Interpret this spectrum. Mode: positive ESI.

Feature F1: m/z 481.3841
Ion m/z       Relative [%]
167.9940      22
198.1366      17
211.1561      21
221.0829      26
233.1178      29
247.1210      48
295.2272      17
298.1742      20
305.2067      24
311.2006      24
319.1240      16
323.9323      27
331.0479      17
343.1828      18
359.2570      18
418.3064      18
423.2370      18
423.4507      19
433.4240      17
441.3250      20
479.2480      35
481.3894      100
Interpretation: Best ion formula, uncertain: C27H54NaO5+. This ion alone may not settle the call. Elutes at 8.6 min.

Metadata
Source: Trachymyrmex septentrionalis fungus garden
MS platform: maXis
Extract: dichloromethane/methanol
Material: fungus garden
Method: C18 reversed phase, ESI, maXis Q-TOF
Data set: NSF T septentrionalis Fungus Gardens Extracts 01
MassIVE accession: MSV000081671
